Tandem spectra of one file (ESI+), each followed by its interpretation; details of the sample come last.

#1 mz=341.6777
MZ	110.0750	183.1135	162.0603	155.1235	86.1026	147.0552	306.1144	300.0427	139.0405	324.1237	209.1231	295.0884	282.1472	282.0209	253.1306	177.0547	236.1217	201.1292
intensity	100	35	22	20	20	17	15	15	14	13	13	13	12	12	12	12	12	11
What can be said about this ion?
Small ions: 139.0405 C7H7O3+. RT 2.9 min.

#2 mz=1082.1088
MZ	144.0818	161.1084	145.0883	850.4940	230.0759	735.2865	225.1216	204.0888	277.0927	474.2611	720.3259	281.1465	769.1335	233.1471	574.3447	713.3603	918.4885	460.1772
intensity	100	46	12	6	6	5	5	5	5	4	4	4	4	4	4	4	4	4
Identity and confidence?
Small ions: 161.1084 C10H13N2+, 144.0818 C10H10N+. RT 2.6 min.

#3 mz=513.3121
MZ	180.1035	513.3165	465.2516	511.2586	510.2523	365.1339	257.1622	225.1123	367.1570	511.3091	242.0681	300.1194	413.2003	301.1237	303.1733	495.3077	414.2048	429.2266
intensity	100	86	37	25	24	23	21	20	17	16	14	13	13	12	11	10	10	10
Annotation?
Neutral losses: H2O to 495.3077. RT 5.7 min.

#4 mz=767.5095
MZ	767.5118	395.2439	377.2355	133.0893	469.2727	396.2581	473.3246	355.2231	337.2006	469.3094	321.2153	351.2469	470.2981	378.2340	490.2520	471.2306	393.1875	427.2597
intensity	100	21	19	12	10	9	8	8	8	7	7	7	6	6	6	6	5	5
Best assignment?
Best ion formula, uncertain: C37H76NaO14+. This ion alone may not settle the call. RT 6.9 min.

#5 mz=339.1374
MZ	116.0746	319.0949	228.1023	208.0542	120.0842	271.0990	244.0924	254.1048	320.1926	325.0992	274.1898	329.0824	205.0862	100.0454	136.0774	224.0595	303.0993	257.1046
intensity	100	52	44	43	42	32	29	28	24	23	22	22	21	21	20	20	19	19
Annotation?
Small ions: 136.0774 C8H10NO+. Possible markers: 136.0774 (tyrosine immonium). RT 3.6 min.

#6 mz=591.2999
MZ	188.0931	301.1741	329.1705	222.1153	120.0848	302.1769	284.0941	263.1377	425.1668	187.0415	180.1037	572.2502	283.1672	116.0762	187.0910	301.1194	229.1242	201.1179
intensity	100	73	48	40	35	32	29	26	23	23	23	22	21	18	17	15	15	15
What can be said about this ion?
No confident match or formula. RT 4.1 min.

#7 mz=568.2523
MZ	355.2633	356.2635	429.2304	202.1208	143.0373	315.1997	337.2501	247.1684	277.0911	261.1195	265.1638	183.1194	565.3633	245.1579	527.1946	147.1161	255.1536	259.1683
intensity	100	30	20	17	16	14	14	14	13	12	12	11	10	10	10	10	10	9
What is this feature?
Ion C26H43NNaO9S+, likely [M+Na]+ of C26H43NO9S; structure open. This ion alone may not settle the call. (p = 0.76). RT 5.3 min.
Fragment ions: 143.0373 C9H5NO+•; 183.1194 C9H20NaS+; 202.1208 C11H17NNaO+; 245.1579 C13H25O2S+; 247.1684 C14H24NaO2+; 259.1683 C15H24NaO2+; 265.1638 C16H25OS+; 337.2501 C22H34NaO+

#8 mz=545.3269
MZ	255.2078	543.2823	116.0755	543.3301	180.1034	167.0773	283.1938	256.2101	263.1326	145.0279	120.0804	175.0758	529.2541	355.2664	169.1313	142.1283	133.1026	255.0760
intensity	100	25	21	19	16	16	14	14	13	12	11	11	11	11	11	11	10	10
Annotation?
Small ions: 133.1026 C10H13+. RT 4.9 min.

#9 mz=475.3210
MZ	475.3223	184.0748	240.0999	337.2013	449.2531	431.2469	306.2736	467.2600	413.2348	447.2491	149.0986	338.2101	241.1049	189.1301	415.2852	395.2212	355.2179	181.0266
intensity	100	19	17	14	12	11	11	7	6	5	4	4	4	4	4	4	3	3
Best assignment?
Unknown. RT 6.3 min.

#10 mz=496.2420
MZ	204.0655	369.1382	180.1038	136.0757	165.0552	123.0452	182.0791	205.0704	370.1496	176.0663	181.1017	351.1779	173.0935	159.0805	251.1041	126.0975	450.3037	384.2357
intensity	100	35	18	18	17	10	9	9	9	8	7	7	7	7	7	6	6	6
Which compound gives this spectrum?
Best ion formula, uncertain: C27H34N3O6+. This scan alone may not settle the call. (p = 0.70). RT 4.9 min.
Candidates for C27H33N3O6 [M+H]+, with the chance of each: 0.25 CCOC(=O)c1cccc(N2C(=O)C3C(C(=O)NC4CC4)C4(C)C=CC3(O4)C2C(=O)NC(C)(C)C)c1; 0.75 other
Fragment ions: 123.0452 C7H7O2+; 136.0757 C8H10NO+; 159.0805 C11H11O+; 165.0552 C9H9O3+; 173.0935 C7H13N2O3+; 180.1038 C10H14NO2+; 181.1017 C14H13+; 182.0791 C4H12N3O5+; 204.0655 C11H10NO3+; 251.1041 C12H15N2O4+; 351.1779 C26H23O+; 369.1382 C24H19NO3+•

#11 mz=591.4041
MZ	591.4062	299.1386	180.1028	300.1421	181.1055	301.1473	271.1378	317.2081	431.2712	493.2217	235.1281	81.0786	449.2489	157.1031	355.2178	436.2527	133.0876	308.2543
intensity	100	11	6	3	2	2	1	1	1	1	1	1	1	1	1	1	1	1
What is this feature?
Small ions: 157.1031 C12H13+, 133.0876 C6H13O3+. RT 7.0 min.

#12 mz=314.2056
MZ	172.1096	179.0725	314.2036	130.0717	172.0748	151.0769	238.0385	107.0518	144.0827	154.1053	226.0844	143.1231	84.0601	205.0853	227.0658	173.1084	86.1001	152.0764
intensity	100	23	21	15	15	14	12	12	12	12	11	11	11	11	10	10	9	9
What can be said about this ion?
No annotation. RT 3.5 min.

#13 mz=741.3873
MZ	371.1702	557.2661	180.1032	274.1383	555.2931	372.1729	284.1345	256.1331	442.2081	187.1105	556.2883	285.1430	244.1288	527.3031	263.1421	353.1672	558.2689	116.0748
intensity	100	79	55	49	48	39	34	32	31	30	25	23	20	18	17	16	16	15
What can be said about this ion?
Ion C36H53N8O9+, likely [M+H]+ of C36H52N8O9; structure open. Likely class: Polypeptides. This scan alone may not settle the call. (p = 0.86). RT 3.9 min.
Fragment ions: 180.1032 C10H14NO2+; 187.1105 C11H13N3+•; 244.1288 C8H16N6O3+•; 263.1421 C14H19N2O3+; 274.1383 C6H20N5O7+

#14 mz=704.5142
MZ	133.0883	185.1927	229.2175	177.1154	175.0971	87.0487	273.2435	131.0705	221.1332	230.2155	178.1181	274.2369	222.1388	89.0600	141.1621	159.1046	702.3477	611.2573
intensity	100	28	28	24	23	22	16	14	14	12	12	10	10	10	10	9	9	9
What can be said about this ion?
Ion formula C34H74NO13+; adduct and structure open. This scan alone may not settle the call. RT 6.6 min.

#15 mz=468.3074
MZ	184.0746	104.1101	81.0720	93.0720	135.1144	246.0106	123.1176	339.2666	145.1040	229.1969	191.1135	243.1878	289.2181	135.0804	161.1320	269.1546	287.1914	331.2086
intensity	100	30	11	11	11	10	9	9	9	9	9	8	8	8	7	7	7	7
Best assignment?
Best ion formula, uncertain: C22H47NO7P+. Likely class: Glycerophospholipids. (p = 0.89). RT 6.0 min.
Fragment ions: 123.1176 C9H15+; 135.0804 C9H11O+; 184.0746 C5H15NO4P+; 229.1969 C17H25+; 269.1546 C11H26O5P+; 289.2181 C19H29O2+; 339.2666 C17H40O4P+

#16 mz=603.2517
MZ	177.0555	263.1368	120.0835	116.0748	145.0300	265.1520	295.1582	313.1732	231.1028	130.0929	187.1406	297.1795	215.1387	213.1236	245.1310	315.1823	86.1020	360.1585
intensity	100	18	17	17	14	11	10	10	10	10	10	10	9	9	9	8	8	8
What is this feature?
Not annotated. RT 3.8 min.

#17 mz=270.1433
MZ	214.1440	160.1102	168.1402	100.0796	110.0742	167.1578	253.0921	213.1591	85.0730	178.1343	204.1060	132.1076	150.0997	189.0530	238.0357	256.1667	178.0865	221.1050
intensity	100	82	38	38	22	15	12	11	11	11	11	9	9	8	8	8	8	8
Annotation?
Tentative formulas, best first: C12H20N3O4+ (score 0.13, explains 51%). RT 3.0 min.

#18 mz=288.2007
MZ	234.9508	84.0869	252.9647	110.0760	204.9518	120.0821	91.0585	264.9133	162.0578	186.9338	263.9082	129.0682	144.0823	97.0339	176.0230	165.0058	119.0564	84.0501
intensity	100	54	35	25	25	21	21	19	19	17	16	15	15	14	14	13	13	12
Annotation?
Unassigned. RT 2.1 min.

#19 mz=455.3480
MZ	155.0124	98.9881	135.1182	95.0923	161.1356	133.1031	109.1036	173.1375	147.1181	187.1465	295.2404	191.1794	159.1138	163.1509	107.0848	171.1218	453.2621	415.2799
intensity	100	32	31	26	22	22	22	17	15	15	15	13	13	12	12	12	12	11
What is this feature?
Small ions: 147.1181 C11H15+, 135.1182 C10H15+. RT 6.7 min.

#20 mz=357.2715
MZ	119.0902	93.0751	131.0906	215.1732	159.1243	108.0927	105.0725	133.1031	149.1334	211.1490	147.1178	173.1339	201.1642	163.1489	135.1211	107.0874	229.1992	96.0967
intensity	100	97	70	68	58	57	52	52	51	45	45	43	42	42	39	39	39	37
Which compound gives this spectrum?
Small ions: 149.1334 C11H17+, 147.1178 C11H15+. RT 6.7 min.

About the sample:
Species: Mus musculus
Instrument: maXis 4G
Extract: methanol-water (7:3)
Treatment: vehicle
Material: feces
Time: time point 3
Study: Bile acids gavage experiment
